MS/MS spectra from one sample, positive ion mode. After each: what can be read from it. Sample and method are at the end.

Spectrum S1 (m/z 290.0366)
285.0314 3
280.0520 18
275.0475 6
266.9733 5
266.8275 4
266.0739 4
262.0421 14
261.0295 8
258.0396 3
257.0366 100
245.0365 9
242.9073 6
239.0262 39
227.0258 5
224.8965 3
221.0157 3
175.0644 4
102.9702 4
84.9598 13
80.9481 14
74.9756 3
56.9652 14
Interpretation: Likely metal adduct ion. RT 0.7 min.

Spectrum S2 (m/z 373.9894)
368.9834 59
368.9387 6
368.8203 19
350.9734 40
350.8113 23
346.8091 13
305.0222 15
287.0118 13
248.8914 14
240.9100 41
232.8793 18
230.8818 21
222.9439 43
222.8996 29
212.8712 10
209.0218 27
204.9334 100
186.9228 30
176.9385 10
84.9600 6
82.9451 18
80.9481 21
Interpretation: Likely inorganic or metal-containing ion. RT 0.7 min.

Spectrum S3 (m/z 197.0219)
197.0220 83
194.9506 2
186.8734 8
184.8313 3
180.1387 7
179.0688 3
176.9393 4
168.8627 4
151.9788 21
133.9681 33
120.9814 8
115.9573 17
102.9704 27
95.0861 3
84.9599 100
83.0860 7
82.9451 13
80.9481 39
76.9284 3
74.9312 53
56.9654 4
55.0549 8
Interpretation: Likely inorganic or metal-containing ion. RT 0.7 min.

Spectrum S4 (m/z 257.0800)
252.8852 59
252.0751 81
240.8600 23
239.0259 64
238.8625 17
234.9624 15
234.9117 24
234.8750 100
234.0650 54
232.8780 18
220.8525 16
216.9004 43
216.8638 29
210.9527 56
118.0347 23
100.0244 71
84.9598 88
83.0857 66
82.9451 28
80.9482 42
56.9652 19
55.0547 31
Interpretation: Low-mass fragments fit 83.0857 C6H11+, 55.0547 C4H7+. RT 0.7 min.

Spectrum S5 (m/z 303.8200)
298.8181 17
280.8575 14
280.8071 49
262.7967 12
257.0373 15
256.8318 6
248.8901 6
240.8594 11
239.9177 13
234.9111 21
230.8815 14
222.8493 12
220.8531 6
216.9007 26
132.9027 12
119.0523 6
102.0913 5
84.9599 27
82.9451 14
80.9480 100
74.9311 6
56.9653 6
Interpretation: Likely inorganic or metal-containing ion. RT 0.6 min.

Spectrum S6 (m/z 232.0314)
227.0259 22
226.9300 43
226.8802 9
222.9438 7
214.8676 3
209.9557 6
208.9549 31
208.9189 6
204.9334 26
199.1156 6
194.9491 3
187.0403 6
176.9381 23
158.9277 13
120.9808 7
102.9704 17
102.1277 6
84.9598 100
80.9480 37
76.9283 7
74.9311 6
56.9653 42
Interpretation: Likely inorganic or metal-containing ion. RT 0.7 min.

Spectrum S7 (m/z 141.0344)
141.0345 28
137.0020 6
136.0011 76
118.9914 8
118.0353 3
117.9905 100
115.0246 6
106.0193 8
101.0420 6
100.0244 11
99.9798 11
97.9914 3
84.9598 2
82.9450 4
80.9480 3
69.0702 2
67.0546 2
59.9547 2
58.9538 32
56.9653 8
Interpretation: Ion formula C5H10NaOS+; adduct and structure open. This ion alone may not settle the call. Much of the strong signal is not assigned to this ion. RT 0.5 min.

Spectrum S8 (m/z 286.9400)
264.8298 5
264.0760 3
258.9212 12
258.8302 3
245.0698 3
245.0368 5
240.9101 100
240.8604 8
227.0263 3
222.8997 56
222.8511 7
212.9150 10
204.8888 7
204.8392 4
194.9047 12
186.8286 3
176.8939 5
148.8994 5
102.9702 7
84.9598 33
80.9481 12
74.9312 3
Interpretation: Likely inorganic or metal-containing ion. RT 0.7 min.

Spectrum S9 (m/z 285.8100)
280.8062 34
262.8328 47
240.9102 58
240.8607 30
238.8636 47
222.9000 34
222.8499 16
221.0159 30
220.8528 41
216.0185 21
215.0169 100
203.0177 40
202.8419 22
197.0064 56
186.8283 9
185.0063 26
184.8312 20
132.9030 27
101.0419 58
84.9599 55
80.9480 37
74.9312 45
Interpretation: Likely inorganic or metal-containing ion. RT 0.5 min.

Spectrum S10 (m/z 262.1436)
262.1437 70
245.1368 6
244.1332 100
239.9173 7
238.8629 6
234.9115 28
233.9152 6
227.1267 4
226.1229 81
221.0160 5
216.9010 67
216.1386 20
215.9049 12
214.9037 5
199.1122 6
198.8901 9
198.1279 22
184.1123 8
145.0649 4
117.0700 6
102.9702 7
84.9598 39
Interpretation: Fragments: 244.1332 C15H18NO2+, 226.1229 C15H16NO+, 216.1386 C14H18NO+, 198.1279 C14H16N+. Ion C15H20NO3+, likely [M+H]+ of C15H19NO3; structure open. RT 0.6 min.

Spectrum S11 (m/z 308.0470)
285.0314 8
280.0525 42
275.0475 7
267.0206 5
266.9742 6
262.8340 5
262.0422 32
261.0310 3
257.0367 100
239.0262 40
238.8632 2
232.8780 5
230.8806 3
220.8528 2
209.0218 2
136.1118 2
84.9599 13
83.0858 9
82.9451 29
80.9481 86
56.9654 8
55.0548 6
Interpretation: Fragment formulas: 280.0525 C17H11ClNO+, 267.0206 C16H8ClO2+, 262.0422 C17H9ClN+, 239.0262 C15H8ClO+. Best ion formula, uncertain: C18H11ClNO2+. RT 0.7 min.

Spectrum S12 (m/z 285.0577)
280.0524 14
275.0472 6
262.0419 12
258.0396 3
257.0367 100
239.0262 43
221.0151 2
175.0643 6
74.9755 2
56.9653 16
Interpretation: Likely metal adduct ion. RT 0.7 min.

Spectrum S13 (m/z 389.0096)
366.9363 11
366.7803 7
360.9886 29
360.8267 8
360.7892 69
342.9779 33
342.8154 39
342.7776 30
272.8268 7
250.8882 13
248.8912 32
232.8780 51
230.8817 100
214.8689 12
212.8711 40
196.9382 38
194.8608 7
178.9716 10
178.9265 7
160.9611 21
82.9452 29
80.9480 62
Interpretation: Likely inorganic or metal-containing ion. RT 0.8 min.

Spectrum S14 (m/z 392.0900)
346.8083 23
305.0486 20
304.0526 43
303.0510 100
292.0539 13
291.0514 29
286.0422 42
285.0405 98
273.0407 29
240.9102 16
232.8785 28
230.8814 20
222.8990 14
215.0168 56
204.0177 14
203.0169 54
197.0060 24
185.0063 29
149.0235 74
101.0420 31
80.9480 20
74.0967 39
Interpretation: Low-mass fragments fit 74.0967 C4H12N+. RT 0.5 min.

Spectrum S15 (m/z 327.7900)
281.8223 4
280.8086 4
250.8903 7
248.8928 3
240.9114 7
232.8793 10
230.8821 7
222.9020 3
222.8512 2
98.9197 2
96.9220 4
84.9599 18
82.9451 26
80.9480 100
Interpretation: Likely inorganic or metal-containing ion. RT 0.6 min.

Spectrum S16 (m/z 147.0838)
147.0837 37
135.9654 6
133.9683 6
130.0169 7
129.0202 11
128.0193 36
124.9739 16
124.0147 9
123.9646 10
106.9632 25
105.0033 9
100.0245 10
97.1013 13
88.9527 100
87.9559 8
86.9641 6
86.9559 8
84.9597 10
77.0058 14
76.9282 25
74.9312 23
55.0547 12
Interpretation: Best ion formula, uncertain: C7H15OS+. A better scan would help confirm this. Much of the strong signal is not assigned to this ion. RT 0.8 min.

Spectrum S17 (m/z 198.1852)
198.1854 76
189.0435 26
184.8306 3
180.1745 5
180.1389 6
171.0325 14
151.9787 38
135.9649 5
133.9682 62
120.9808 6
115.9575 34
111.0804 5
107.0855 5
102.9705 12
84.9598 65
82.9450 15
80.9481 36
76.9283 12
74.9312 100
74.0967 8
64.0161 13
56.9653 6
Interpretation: Best ion formula, uncertain: C12H24NO+. This spectrum alone may not be enough to confirm it. Much of the strong signal is not assigned to this ion. RT 0.6 min.

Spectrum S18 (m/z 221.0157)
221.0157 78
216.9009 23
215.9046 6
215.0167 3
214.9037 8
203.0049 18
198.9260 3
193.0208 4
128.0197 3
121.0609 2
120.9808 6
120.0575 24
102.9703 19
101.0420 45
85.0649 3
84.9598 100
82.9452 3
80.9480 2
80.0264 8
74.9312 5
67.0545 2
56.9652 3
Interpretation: Probably not a sample metabolite as such: calcium adduct ion, CaC6H13O4S+. RT 0.6 min.

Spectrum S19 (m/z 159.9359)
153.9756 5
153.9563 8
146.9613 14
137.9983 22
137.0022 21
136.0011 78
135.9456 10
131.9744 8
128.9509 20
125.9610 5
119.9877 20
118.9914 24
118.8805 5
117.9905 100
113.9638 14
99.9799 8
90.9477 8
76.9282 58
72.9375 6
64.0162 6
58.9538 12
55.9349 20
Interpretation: Likely inorganic or metal-containing ion. RT 0.8 min.

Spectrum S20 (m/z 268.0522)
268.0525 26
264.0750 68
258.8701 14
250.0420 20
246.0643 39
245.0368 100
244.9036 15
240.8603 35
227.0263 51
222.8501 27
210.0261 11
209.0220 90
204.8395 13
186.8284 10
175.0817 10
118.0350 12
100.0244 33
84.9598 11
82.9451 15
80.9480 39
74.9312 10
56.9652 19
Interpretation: Mass differences fit H2O to 250.0420. RT 0.7 min.

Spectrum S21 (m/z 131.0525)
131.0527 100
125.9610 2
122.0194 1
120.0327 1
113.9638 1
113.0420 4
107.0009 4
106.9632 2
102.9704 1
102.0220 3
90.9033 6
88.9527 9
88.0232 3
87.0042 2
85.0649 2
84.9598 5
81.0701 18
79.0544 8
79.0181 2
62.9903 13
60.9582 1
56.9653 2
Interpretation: Ion C6H11OS+, likely [M+H]+ of C6H10OS; structure open. RT 0.7 min.

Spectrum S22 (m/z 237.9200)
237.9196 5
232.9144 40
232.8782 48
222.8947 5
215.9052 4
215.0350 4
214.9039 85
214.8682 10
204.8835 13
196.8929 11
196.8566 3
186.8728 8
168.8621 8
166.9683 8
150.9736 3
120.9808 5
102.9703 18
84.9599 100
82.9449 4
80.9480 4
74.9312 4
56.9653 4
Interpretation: Likely inorganic or metal-containing ion. RT 0.8 min.

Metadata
Source given for the study: environmental samples
MS platform: Q Exactive
Preparation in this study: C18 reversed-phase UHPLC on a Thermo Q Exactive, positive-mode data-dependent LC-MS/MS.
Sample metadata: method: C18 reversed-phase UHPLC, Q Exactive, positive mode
Title: EMP 500 Metabolomics
